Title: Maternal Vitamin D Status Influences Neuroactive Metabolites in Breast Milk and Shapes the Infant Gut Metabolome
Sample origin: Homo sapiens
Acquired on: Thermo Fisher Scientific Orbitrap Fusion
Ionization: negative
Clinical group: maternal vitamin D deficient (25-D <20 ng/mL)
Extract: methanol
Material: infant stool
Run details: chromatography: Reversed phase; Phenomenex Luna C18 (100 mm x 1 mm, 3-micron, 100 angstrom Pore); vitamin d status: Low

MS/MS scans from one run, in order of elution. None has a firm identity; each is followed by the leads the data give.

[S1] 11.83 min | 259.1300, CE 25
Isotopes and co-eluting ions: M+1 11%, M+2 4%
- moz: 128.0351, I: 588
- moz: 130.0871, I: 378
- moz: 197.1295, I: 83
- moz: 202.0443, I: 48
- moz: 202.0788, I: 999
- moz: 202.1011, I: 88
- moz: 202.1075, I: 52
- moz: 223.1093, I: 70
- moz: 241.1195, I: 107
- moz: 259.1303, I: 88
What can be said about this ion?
The ion is C11H19N2O5-. Likely class: Carboxylic acids and derivatives.
Peak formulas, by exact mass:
  259.1303 = precursor
  241.1195 = C11H17N2O4-
  197.1295 = C10H17N2O2-
  130.0871 = C6H12NO2-
  128.0351 = C5H6NO3-

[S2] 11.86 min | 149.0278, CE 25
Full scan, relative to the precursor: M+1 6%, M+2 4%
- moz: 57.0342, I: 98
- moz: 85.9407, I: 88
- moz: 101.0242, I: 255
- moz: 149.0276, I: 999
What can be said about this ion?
[M-H]- of C5H10O3S; a weak lead is 2-hydroxy-4-(methylthio)butanoate, CSCCC(O)C(=O)O or something close to it.
Possible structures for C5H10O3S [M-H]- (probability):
  2-hydroxy-4-(methylthio)butanoate, CSCCC(O)C(=O)O, p=0.43
  4-hydroxy-3-methylsulfanylbutanoic acid, CSC(CO)CC(=O)O, p=0.09
  2-hydroxy-3-methylsulfanylbutanoic acid, CSC(C)C(O)C(=O)O, p=0.05
  something else, p=0.43
Peak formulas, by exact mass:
  149.0276 = precursor
  101.0242 = C4H5O3-
  57.0342 = C3H5O-

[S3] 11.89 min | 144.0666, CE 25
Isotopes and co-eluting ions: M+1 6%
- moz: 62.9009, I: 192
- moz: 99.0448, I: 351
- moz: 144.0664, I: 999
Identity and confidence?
Likely formula C6H11NO3 ([M-H]-, ion C6H10NO3-). A better scan would help confirm this.
Possible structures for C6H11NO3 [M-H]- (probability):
  5-oxo-leucine, CC(C=O)CC(N)C(=O)O, p=0.10
  something else, p=0.90
Peak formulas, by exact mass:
  144.0664 = precursor
  99.0448 = C5H7O2-

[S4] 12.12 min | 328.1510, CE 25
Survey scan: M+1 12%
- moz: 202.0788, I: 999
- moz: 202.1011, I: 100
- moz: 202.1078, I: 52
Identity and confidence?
Tentative composition C14H22N3O6-. This spectrum alone may not be enough to confirm it. Some main peaks are unassigned, so the spectrum may be mixed.

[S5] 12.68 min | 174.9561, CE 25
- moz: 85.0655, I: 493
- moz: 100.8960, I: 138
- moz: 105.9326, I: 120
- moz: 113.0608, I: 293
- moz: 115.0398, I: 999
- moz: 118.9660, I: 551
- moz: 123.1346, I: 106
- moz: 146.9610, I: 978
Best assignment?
Neutral losses: CO to 146.9610. The spectrum may be mixed.

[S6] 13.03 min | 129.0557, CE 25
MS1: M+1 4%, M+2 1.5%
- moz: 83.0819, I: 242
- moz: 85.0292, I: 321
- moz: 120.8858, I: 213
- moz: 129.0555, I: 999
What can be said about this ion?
Likely formula C6H10O3 ([M-H]-, ion C6H9O3-).

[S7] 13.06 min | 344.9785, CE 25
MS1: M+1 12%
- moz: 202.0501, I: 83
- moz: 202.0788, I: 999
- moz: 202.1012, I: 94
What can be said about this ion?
Formula candidates: C16H11BrClN2- 0.20.

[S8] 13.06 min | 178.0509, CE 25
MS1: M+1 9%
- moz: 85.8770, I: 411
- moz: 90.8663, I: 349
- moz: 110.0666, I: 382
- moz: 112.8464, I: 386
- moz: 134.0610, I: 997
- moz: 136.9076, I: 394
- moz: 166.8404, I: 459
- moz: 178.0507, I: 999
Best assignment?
Likely formula C9H9NO3 ([M-H]-, ion C9H8NO3-). Some main peaks are unassigned, so the spectrum may be mixed.

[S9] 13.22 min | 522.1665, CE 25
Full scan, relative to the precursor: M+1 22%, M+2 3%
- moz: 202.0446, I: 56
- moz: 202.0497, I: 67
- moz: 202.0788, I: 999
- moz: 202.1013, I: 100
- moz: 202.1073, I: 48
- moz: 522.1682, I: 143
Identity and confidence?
Formula candidates: C28H26F2N3O3S- 0.60. If right, neutral C28H27F2N3O3S, [M-H]-.

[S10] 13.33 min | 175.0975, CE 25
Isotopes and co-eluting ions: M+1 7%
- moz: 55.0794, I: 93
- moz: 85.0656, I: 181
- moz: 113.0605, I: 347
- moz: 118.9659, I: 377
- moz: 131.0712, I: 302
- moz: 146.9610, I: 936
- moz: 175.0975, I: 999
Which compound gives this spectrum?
Likely formula C8H16O4 ([M-H]-, ion C8H15O4-).

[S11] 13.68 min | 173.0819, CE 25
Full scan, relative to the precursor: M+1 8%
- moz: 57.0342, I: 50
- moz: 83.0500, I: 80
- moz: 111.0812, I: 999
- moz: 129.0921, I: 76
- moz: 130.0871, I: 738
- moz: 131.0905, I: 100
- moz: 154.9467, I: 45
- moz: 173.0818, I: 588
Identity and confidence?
[M-H]- of C8H14O4; best candidate, uncertain: Suberic acid, O=C(O)CCCCCCC(=O)O.
Possible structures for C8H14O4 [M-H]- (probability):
  Suberic acid, O=C(O)CCCCCCC(=O)O, p=0.61
  something else, p=0.39
Peak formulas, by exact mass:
  173.0818 = precursor
  129.0921 = C7H13O2-
  111.0812 = C7H11O-
  83.0500 = C5H7O-
  57.0342 = C3H5O-

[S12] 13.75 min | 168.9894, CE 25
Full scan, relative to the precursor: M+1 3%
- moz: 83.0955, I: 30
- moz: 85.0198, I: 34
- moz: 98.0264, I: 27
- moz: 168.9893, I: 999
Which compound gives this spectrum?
Reads as inorganic or metal-containing ion. A better scan would help confirm this.

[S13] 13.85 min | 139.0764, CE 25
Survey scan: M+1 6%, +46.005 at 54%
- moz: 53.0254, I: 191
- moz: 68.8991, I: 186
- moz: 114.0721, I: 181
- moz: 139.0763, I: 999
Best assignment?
The ion is C8H11O2-.

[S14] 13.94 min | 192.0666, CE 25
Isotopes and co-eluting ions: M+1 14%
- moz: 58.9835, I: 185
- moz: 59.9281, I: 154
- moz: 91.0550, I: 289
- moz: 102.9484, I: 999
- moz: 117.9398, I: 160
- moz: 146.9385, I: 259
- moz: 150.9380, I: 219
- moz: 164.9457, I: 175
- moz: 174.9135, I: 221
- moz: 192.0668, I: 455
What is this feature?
Tentative composition C10H10NO3-. Some main peaks are unassigned, so the spectrum may be mixed.

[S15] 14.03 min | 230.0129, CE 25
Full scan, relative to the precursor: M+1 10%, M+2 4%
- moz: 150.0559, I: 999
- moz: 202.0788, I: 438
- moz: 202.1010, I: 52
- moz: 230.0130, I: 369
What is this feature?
Likely Paracetamol sulfate, CC(=O)Nc1ccc(OS(=O)(=O)O)cc1 (C8H9NO5S, [M-H]-). Likely class: Organic sulfuric acids and derivatives.
Possible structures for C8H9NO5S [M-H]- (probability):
  Paracetamol sulfate, CC(=O)Nc1ccc(OS(=O)(=O)O)cc1, p=0.72
  something else, p=0.28
Peak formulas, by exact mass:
  230.0130 = precursor
  150.0559 = C8H8NO2-

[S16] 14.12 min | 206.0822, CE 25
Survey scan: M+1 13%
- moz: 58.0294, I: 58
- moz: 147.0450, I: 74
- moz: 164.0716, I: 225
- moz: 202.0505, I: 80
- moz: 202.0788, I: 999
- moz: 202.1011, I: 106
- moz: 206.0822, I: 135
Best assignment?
The ion is C11H12NO3-. Some main peaks are unassigned, so the spectrum may be mixed.

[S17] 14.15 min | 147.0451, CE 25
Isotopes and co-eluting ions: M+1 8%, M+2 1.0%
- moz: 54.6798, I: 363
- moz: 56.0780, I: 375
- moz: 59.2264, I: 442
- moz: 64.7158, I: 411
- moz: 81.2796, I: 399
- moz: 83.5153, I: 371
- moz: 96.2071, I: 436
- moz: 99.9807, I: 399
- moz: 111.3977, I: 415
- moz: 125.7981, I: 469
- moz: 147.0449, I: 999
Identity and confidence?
The ion is C9H7O2-. This ion alone may not settle the call. Some main peaks are unassigned, so the spectrum may be mixed.

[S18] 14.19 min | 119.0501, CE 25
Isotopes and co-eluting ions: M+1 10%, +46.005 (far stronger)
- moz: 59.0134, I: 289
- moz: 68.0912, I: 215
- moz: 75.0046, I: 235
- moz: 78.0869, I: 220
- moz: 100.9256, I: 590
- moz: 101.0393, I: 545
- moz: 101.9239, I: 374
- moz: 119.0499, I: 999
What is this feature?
Likely formula C8H8O ([M-H]-, ion C8H7O-).

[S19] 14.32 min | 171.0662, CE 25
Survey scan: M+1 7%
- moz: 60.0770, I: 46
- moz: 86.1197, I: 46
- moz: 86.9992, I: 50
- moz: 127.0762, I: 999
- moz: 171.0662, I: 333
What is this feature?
Likely formula C8H12O4 ([M-H]-, ion C8H11O4-).
Possible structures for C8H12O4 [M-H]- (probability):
  1,4-Cyclohexanedicarboxylic acid, O=C(O)C1CCC(C(=O)O)CC1, p=0.34
  something else, p=0.66
Peak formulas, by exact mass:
  171.0662 = precursor
  127.0762 = C7H11O2-

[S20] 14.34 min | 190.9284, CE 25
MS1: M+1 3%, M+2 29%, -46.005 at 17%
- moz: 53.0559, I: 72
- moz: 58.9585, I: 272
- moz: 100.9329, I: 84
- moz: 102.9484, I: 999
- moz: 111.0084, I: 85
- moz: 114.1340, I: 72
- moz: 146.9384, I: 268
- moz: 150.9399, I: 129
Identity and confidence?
Reads as inorganic or metal-containing ion.

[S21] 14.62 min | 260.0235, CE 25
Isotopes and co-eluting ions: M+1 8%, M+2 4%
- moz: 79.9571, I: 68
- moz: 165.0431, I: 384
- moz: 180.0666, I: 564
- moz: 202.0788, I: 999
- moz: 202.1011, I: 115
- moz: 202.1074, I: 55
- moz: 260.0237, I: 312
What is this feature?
Tentative composition C9H10NO6S-. This spectrum alone may not be enough to confirm it.

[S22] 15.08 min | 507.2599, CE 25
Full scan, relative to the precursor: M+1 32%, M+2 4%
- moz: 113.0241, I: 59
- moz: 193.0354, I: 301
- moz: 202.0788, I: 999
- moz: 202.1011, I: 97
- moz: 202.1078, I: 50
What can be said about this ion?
Unknown.

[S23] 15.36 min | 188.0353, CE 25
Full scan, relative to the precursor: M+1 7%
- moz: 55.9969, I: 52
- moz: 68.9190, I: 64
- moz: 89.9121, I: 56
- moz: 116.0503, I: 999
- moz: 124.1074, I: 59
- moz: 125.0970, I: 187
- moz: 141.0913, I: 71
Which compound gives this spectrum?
Likely formula C10H7NO3 ([M-H]-, ion C10H6NO3-).
Possible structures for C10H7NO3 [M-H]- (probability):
  3-Indoleglyoxylic acid, O=C(O)C(=O)c1c[nH]c2ccccc12, p=0.32
  O=C(O)c1cc2ccccc2[nH]c1=O, p=0.04
  something else, p=0.64
Peak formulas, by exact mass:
  116.0503 = C8H6N-

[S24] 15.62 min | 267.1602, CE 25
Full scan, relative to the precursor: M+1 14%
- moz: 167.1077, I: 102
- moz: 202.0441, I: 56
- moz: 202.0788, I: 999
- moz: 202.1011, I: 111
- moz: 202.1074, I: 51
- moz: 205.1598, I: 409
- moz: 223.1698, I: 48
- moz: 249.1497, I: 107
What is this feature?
Likely formula C15H24O4 ([M-H]-, ion C15H23O4-). Some main peaks are unassigned, so the spectrum may be mixed.

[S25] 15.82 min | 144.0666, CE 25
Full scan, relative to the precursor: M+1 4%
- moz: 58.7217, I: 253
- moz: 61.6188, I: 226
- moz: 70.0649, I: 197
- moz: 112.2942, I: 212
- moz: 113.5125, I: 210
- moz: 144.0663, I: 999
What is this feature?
The ion is C6H10NO3-. A better scan would help confirm this.
